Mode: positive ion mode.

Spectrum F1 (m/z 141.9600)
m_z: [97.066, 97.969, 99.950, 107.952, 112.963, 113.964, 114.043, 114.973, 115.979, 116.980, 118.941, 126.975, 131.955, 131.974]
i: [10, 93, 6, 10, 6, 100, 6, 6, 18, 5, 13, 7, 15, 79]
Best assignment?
Reads as inorganic or metal-containing ion. Confidence 0.80. Eluted at 12.2 min.

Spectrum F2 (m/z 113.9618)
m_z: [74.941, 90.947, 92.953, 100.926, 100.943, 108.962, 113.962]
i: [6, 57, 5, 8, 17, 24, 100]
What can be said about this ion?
Reads as inorganic or metal-containing ion. Confidence 0.80. Eluted at 12.4 min.

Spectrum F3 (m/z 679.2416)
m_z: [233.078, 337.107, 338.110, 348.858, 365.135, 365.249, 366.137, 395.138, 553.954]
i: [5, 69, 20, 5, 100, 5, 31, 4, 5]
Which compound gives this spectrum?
Ion formula probably C35H35N8O5S+. A better scan would help confirm this. Confidence 0.67. Eluted at 12.7 min.
Possible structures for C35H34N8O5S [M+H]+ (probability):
21% [C-]#[N+]C(=Cc1cc2c(s1)-c1ccc(N(C)CCOC(=O)NCc3ccc(COc4nc(N)nc5nc[nH]c45)cc3)cc1C2(C)C)C(=O)OC
10% COC(=O)C(C#N)=Cc1cc2c(s1)-c1ccc(N(C)CCOC(=O)NCc3ccc(COc4nc(N)nc5nc[nH]c45)cc3)cc1C2(C)C
69% something else

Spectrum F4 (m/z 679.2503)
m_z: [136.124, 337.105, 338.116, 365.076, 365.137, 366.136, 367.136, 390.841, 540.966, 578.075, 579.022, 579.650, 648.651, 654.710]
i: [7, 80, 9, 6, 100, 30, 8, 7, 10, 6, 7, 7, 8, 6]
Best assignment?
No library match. Formula candidates: C35H39N2O12+ (56% of fragment height). Eluted at 11.6 min.

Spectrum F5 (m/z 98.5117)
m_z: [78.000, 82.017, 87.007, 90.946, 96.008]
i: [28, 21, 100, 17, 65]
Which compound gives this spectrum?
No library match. No formula scored well. Eluted at 12.0 min.

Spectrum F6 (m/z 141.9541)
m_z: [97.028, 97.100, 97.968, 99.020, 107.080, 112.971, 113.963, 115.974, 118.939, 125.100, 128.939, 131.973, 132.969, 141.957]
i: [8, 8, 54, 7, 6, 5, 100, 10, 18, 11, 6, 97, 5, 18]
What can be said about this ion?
Reads as inorganic or metal-containing ion. Confidence 0.80. Eluted at 11.8 min.

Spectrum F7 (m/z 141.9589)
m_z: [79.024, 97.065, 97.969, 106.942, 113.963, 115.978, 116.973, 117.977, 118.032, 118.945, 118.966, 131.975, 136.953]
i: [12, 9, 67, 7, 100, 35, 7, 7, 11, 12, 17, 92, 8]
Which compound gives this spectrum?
Reads as inorganic or metal-containing ion. Confidence 0.80. Eluted at 12.0 min.

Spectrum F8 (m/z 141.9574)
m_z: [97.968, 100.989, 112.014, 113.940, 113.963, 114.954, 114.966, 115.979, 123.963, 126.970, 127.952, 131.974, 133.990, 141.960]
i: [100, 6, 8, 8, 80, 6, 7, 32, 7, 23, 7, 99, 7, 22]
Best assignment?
Reads as inorganic or metal-containing ion. Confidence 0.80. Eluted at 12.1 min.

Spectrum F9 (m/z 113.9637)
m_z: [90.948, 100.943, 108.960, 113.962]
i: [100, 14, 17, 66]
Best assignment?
Probably not a sample metabolite as such: iron adduct ion, FeC2H4NO+. Confidence 0.96. Eluted at 12.1 min.

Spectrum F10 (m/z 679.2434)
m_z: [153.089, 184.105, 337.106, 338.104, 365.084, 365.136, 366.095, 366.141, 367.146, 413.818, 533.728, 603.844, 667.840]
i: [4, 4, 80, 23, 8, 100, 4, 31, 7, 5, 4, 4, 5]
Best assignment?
Ion formula probably C35H35N8O5S+. A better scan would help confirm this. Confidence 0.73. Eluted at 12.6 min.
Possible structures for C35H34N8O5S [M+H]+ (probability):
19% [C-]#[N+]C(=Cc1cc2c(s1)-c1ccc(N(C)CCOC(=O)NCc3ccc(COc4nc(N)nc5nc[nH]c45)cc3)cc1C2(C)C)C(=O)OC
7% COC(=O)C(C#N)=Cc1cc2c(s1)-c1ccc(N(C)CCOC(=O)NCc3ccc(COc4nc(N)nc5nc[nH]c45)cc3)cc1C2(C)C
74% something else

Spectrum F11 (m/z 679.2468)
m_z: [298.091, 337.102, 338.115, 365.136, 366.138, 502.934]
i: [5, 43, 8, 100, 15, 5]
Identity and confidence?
Ion formula probably C35H35N8O5S+. A better scan would help confirm this. Confidence 0.73. Eluted at 12.3 min.
Possible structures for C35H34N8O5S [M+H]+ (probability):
13% [C-]#[N+]C(=Cc1cc2c(s1)-c1ccc(N(C)CCOC(=O)NCc3ccc(COc4nc(N)nc5nc[nH]c45)cc3)cc1C2(C)C)C(=O)OC
7% COC(=O)C(C#N)=Cc1cc2c(s1)-c1ccc(N(C)CCOC(=O)NCc3ccc(COc4nc(N)nc5nc[nH]c45)cc3)cc1C2(C)C
80% something else

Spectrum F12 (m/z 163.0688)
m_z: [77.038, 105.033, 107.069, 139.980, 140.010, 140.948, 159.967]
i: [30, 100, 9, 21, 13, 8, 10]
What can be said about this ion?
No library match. No formula scored well. By mass alone: 107.069 C4H11O3+. Eluted at 12.5 min.

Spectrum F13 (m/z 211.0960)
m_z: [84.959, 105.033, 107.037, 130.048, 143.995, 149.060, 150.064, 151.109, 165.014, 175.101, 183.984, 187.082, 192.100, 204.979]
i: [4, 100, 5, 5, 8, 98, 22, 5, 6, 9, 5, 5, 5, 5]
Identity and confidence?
Likely 2-(2-Hydroxyethoxy)ethyl benzoate, O=C(OCCOCCO)c1ccccc1 (C11H14O4, [M+H]+). A better scan would help confirm this. Confidence 0.73. Eluted at 12.9 min.
Peaks:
105.033 = C7H5O+ benzoyl
149.060 = C9H9O2+ (piece *CCOC(=O)c1ccccc1)
Possible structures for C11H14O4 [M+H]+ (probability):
73% 2-(2-Hydroxyethoxy)ethyl benzoate, O=C(OCCOCCO)c1ccccc1
27% something else

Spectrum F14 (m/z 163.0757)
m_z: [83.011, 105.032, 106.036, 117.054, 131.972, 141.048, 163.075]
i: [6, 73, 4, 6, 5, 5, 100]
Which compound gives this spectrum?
Ion formula probably C10H11O2+. A better scan would help confirm this. Eluted at 12.5 min.

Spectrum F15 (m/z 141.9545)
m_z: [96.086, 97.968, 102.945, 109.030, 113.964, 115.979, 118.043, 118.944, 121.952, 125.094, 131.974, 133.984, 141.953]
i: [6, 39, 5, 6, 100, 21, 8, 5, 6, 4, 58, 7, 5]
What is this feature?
Reads as inorganic or metal-containing ion. Confidence 0.80. Eluted at 12.2 min.

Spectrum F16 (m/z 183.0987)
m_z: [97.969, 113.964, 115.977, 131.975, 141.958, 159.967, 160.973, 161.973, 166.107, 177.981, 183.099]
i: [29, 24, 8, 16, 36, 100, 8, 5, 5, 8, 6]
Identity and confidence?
Reads as inorganic or metal-containing ion. Confidence 0.80. Eluted at 11.7 min.

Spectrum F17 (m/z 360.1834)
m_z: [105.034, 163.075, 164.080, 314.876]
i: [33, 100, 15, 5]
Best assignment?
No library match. Formula candidates: C17H30NO5S+ (43% of fragment height). Eluted at 11.7 min.

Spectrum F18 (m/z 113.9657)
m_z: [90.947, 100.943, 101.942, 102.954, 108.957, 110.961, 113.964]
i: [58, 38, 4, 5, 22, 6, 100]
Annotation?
Probably not a sample metabolite as such: iron adduct ion, FeC2H4NO+. Confidence 0.96. Eluted at 12.2 min.

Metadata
Sample origin: Homo sapiens
MS platform: maXis
Preparation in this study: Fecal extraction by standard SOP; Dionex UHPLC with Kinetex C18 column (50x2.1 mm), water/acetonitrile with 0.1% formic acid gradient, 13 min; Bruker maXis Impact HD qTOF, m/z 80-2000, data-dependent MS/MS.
Material: feces
Project: Danone fermentation study
Keywords: fecal, fermentation, fermented foods
